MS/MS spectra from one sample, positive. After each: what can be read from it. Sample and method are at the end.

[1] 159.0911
[76.0250:2]
[97.0105:2]
[106.9886:2]
[113.9672:1]
[115.0553:7] = C9H7+ loss of CH4N2
[116.0958:2]
[117.0631:7]
[118.0586:3]
[125.0017:7]
[126.8959:1]
[127.0746:2]
[130.0637:18] = C9H8N+ loss of CH3N
[132.0810:36] = C9H10N+ loss of HCN
[133.0723:2]
[134.0621:2]
[136.0503:2]
[140.0466:4]
[140.9488:1]
[141.9642:2]
[142.0632:7] = C10H8N+ loss of NH3
[143.0743:4]
[145.0242:1]
[146.9606:2]
[156.0861:1]
[159.0912:100] = C10H11N2+ (precursor)
Result: Ion C10H11N2+, likely [M+H]+ of C10H10N2; structure open. This scan alone may not settle the call. Observed at 0.9 min.
Ranked candidates for C10H10N2 [M+H]+: 1,5-Naphthalenediamine, Nc1cccc2c(N)cccc12 (22%) | 1,2,3,4-tetrahydroisoquinoline-3-carbonitrile, N#CC1Cc2ccccc2CN1 (6%) | other (72%)

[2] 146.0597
[91.0544:14] = C7H7+ loss of C2HNO
[117.0563:11]
[118.0387:7]
[118.0660:88] = C8H8N+ loss of CO
[119.0589:4]
[122.0201:4]
[128.0674:3]
[146.0591:100] = C9H8NO+ (precursor)
Result: Composition C9H8NO+; not identified further. Class: Indoles and derivatives. This scan alone may not settle the call. Observed at 0.9 min.

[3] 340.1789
[83.0608:5] = C4H7N2+
[84.0451:8] = C4H6NO+
[84.0798:4] = C5H10N+
[85.0814:3]
[86.0961:13] = C5H12N+
[87.1021:3]
[110.0707:100] = C5H8N3+
[111.0700:5]
[115.0862:7] = C5H11N2O+
[120.0786:4]
[129.1034:5] = C6H13N2O+
[130.0495:12]
[147.0749:19]
[155.0555:4]
[155.0908:22] = C6H11N4O+
[171.1134:5] = C8H15N2O2+
[176.0814:3]
[221.1122:5]
[227.1018:30]
[228.1090:3]
[244.1296:37]
[245.1304:5]
[249.0949:8]
[260.1158:5]
[266.1223:35]
[266.1588:4]
[287.1219:5]
[288.1105:10]
[299.1613:4]
[305.1320:8]
[306.1264:4]
[323.1458:24]
Result: Tentatively Alogliptin, Cn1c(=O)cc(N2CCCC(N)C2)n(Cc2ccccc2C#N)c1=O (C18H21N5O2, [M+H]+). This scan alone may not settle the call. Observed at 0.9 min.
Ranked candidates for C18H21N5O2 [M+H]+: Alogliptin, Cn1c(=O)cc(N2CCCC(N)C2)n(Cc2ccccc2C#N)c1=O (55%) | other (45%)

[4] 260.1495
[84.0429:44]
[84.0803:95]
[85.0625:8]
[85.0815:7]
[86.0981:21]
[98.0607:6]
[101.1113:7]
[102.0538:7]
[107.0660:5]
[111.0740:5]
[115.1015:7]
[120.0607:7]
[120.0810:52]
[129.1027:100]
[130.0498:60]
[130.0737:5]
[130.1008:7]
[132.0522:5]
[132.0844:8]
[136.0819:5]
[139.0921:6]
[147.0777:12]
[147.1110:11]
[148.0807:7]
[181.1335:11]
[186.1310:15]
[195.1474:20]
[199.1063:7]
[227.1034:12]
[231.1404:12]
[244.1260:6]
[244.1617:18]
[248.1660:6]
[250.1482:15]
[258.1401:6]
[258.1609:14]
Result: Ion formula probably C12H22NO5+. This spectrum alone may not be enough to confirm it. Observed at 1.0 min.

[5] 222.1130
[84.0401:5]
[85.0273:9] = C4H5O2+
[86.0959:9] = C5H12N+
[91.0555:49] = C7H7+
[92.0584:6]
[101.0194:24]
[106.0719:9]
[107.9471:5]
[115.0950:5]
[116.0538:9]
[120.0791:10] = C8H10N+
[128.0692:7] = C6H10NO2+ loss of C6H6O
[131.0744:13]
[138.0663:6]
[141.0705:20] = C11H9+ loss of CH7NO3
[141.1027:5]
[144.0775:31]
[145.0872:8] = C7H13O3+ loss of C5H3N
[159.0781:12]
[160.0831:6]
[169.0670:5]
[177.1214:6]
[182.0789:6] = C9H12NO3+ loss of C3H4
[186.0256:7]
[186.0638:10]
[186.0845:8]
[186.1869:9]
[187.0752:20] = C12H11O2+ loss of H2O + NH3
[189.1020:7]
[190.1388:6]
[197.1265:6]
[204.1026:46] = C12H14NO2+ loss of H2O
[205.1043:13]
[206.0973:8]
[209.1008:8]
[222.1127:100] = C12H16NO3+ (precursor)
Result: Ion C12H16NO3+, likely [M+H]+ of C12H15NO3; structure open. Observed at 1.1 min.
Ranked candidates for C12H15NO3 [M+H]+: 5-amino-4-oxo-6-phenylhexanoic acid, NC(Cc1ccccc1)C(=O)CCC(=O)O (6%) | 5-amino-4-hydroxy-6-phenylhex-2-enoic acid, NC(Cc1ccccc1)C(O)C=CC(=O)O (4%) | other (90%)

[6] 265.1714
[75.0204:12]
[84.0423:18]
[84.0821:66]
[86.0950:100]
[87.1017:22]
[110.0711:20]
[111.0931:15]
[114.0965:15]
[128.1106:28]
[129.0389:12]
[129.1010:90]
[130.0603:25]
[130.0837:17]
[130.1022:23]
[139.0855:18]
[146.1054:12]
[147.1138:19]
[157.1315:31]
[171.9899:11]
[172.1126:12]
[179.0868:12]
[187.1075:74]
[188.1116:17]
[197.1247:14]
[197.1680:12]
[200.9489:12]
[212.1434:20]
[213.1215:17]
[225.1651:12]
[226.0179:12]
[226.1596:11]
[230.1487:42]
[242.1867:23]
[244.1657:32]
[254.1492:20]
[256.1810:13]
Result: Fragments with one fitting formula: 111.0931 C6H11N2+, 86.0950 C5H12N+, 84.0821 C5H10N+. Commonly read as 86.0950 (leucine or isoleucine immonium), 84.0821 (lysine or pipecolate immonium), though other structures fit. Formula: undetermined. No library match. Observed at 1.1 min.

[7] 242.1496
[84.0437:36] = C4H6NO+
[84.0798:6] = C5H10N+
[85.0232:4]
[86.0967:52] = C5H12N+
[87.1008:4]
[116.0686:6] = C5H10NO2+
[129.0654:18] = C5H9N2O2+
[144.0789:3]
[147.1215:6]
[153.0167:3]
[156.0712:4]
[169.1313:5] = C9H17N2O+ loss of C2H3NO2
[185.0816:3]
[197.1290:94] = C10H17N2O2+ loss of CH3NO
[198.1326:16]
[215.0725:5]
[217.1337:17]
[225.1222:100] = C11H17N2O3+ loss of NH3
[226.1267:6]
[227.1270:4]
[242.1493:6] = C11H20N3O3+ (precursor)
Result: Tentatively CC(C)CC1NC(=O)C(CCC(N)=O)NC1=O or a related isomer (C11H19N3O3, [M+H]+). Class: Carboxylic acids and derivatives. Observed at 1.1 min.
Ranked candidates for C11H19N3O3 [M+H]+: CC(C)CC1NC(=O)C(CCC(N)=O)NC1=O (61%) | 3-(5-butan-2-yl-3,6-dioxopiperazin-2-yl)propanamide, CCC(C)C1NC(=O)C(CCC(N)=O)NC1=O (in silico) (3%) | other (36%)

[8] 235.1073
[83.9745:3]
[107.0895:3]
[110.0731:12]
[114.0426:19]
[120.0805:100] = C8H10N+
[121.0830:3]
[128.0492:5] = C9H6N+
[133.0612:4]
[134.0963:4] = C9H12N+
[140.0013:3]
[150.0522:3]
[154.0654:5] = C11H8N+ loss of CH7NO3
[162.0911:12] = C10H12NO+ loss of C2H3NO2
[167.0108:3]
[173.0083:3]
[175.0902:4]
[176.0959:3]
[183.0036:4]
[187.0920:5]
[189.0315:4]
[189.1012:10] = C11H13N2O+ loss of CH2O2
[190.1152:5]
[199.0624:4]
[205.0905:3]
[207.1120:36] = C11H15N2O2+ loss of CO
[208.1158:6]
[210.0813:5]
[211.9868:3]
[214.0407:4]
[220.1041:4]
[222.0450:4]
[223.1388:3]
[235.1064:63] = C12H15N2O3+ (precursor)
Result: Tentatively CYCLO(-PHE-SER), O=C1NC(Cc2ccccc2)C(=O)NC1CO or a related isomer (C12H14N2O3, [M+H]+). Observed at 1.1 min.
Ranked candidates for C12H14N2O3 [M+H]+: CYCLO(-PHE-SER), O=C1NC(Cc2ccccc2)C(=O)NC1CO (68%) | other (32%)

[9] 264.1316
[84.0802:22] = C5H10N+
[85.0565:8]
[86.0964:100] = C5H12N+
[94.0438:7]
[95.0742:9]
[98.0589:16]
[110.0655:12]
[115.0874:12] = C5H11N2O+
[124.0717:6]
[125.1041:7] = C5H14N2Na+
[126.0555:13] = C6H8NO2+
[127.0630:7]
[129.0704:7] = C10H9+
[129.1032:22] = C6H13N2O+
[130.0710:7]
[130.0840:10]
[147.1114:37] = C6H15N2O2+
[156.0788:7] = C9H11NNa+
[157.1334:80] = C8H17N2O+
[158.1318:11]
[185.1233:17]
[187.1074:18]
[197.1259:9]
[213.0934:8]
[214.1049:13]
[218.1434:8]
[227.1038:7]
[227.1544:8]
[230.1488:9]
[233.1661:8]
[234.9616:7]
[244.1660:64]
[245.1753:7]
[246.1092:6]
[248.2095:6]
[264.1327:77] = C11H19N3NaO3+ (precursor)
Result: Ion C11H19N3NaO3+, likely [M+Na]+ of C11H19N3O3; structure open. Another ion of the same compound would help confirm this. Observed at 1.1 min.

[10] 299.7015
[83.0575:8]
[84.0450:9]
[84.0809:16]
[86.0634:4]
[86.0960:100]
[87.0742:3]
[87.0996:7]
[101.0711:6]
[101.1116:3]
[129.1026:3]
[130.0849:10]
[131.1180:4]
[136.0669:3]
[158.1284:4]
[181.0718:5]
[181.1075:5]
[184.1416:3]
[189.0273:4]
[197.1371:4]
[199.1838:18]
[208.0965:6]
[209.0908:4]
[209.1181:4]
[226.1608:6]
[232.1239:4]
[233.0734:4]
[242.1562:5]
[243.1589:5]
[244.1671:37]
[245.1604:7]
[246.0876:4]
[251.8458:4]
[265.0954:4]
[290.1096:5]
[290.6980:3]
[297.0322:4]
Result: Fragments with one fitting formula: 86.0960 C5H12N+, 84.0809 C5H10N+, 84.0450 C4H6NO+. Commonly read as 86.0960 (leucine or isoleucine immonium), 84.0809 (lysine or pipecolate immonium), though other structures fit. Formula: undetermined. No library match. Observed at 1.1 min.

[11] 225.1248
[82.0727:10]
[84.0447:59] = C4H6NO+
[86.0964:100] = C5H12N+
[95.0594:9] = C5H7N2+
[97.9747:7]
[114.0940:10]
[119.0490:15] = C8H7O+
[129.0658:11] = C5H9N2O2+ loss of C6H8O
[129.0969:8]
[140.0054:10]
[141.0655:10] = C6H9N2O2+ loss of C5H8O
[141.9491:9]
[144.0866:7]
[145.9314:10]
[153.9513:11]
[159.9724:15]
[165.0301:9]
[168.1235:8]
[174.9748:9]
[177.1032:10] = C10H13N2O+ loss of CH4O2
[179.1131:10]
[180.1208:7]
[180.8333:9]
[183.0898:15]
[184.9877:12]
[197.1283:78] = C10H17N2O2+ loss of CO
[198.1314:9]
[199.1086:9] = C9H15N2O3+ loss of C2H2
[209.1382:15]
[213.0922:15]
[222.0971:10]
[225.1231:79] = C11H17N2O3+ (precursor)
Result: Ion formula probably C11H17N2O3+. This scan alone may not settle the call. Observed at 1.2 min.
Ranked candidates for C11H18N2O4 [M+H-H2O]+: PyroglutamylIsoleucine, CCC(C)C(NC(=O)C1CCC(=O)N1)C(=O)O (16%) | Pyroglutamylleucine, CC(C)CC(NC(=O)C1CCC(=O)N1)C(=O)O (12%) | other (72%)

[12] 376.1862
[86.0950:5] = C5H12N+
[91.0514:5] = C2H7N2O2+
[116.0428:3]
[116.0696:25] = C5H10NO2+
[119.0505:4]
[129.1031:4] = C6H13N2O+
[136.0760:29] = C8H10NO+
[137.0792:3]
[233.1282:100] = C13H17N2O2+
[234.1331:10]
[261.1246:56] = C14H17N2O3+
[262.1248:5]
[279.1333:17] = C14H19N2O4+ loss of C5H7NO
[348.0596:7]
[376.1835:13] = C19H26N3O5+ (precursor)
Result: [M+H]+ of C19H25N3O5; probably Pro-Tyr-Pro, O=C(NC(Cc1ccc(O)cc1)C(=O)N1CCCC1C(=O)O)C1CCCN1 or a near isomer. Observed at 1.3 min.
Ranked candidates for C19H25N3O5 [M+H]+: Pro-Tyr-Pro, O=C(NC(Cc1ccc(O)cc1)C(=O)N1CCCC1C(=O)O)C1CCCN1 (72%) | other (28%)

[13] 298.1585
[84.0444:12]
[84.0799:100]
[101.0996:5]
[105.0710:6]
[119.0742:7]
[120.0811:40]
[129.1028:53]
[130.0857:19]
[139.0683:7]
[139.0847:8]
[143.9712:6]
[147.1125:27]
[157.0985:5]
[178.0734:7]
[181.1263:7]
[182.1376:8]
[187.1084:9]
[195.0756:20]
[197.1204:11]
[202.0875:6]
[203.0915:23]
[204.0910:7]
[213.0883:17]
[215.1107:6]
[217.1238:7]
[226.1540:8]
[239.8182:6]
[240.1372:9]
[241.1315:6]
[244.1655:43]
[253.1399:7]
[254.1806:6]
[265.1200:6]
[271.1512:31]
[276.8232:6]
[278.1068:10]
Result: Fragments with one fitting formula: 120.0811 C8H10N+, 84.0799 C5H10N+, 84.0444 C4H6NO+. Commonly read as 120.0811 (phenylalanine immonium), 84.0799 (lysine or pipecolate immonium), though other structures fit. Formula: undetermined. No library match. Observed at 1.3 min.

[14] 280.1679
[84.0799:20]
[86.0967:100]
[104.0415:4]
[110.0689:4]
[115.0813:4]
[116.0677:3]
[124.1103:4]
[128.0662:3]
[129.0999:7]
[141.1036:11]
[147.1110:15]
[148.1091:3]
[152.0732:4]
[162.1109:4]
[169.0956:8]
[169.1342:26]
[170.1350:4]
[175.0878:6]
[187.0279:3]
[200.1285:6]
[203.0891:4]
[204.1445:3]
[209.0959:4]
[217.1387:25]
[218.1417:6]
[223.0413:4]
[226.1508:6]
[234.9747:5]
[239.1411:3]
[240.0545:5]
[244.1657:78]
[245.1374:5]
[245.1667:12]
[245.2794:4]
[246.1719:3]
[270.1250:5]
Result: Fragments with one fitting formula: 147.1110 C6H15N2O2+, 86.0967 C5H12N+, 84.0799 C5H10N+. Commonly read as 86.0967 (leucine or isoleucine immonium), 84.0799 (lysine or pipecolate immonium), though other structures fit. Formula: undetermined. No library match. Observed at 1.3 min.

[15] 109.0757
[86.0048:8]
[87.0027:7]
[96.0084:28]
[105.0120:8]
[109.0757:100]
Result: Ion formula probably C6H9N2+. This scan alone may not settle the call. Observed at 1.4 min.

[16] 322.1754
[120.0802:100] = C8H10N+
[121.0839:7]
[219.1489:75] = C13H19N2O+
[220.1527:11]
[223.1077:69] = C11H15N2O3+ loss of C5H9NO
[224.1125:6]
[247.1433:22] = C14H19N2O2+ loss of C2H5NO2
[322.1767:4] = C16H24N3O4+ (precursor)
Result: [M+H]+ of C16H23N3O4; probably Val-Phe-Gly, CC(C)C(N)C(=O)NC(Cc1ccccc1)C(=O)NCC(=O)O or a near isomer. Observed at 1.4 min.
Ranked candidates for C16H23N3O4 [M+H]+: Val-Phe-Gly, CC(C)C(N)C(=O)NC(Cc1ccccc1)C(=O)NCC(=O)O (79%) | other (21%)

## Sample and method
Organism listed for the study: Escherichia coli
Acquired on: maXis 4G
Preparation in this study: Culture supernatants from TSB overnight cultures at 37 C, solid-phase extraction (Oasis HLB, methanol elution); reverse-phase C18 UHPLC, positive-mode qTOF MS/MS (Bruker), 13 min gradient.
Extract: solid-phase extraction, methanol eluate
Medium: tryptic soy broth
Material: culture supernatant
Data set: AMG Bloom Attack
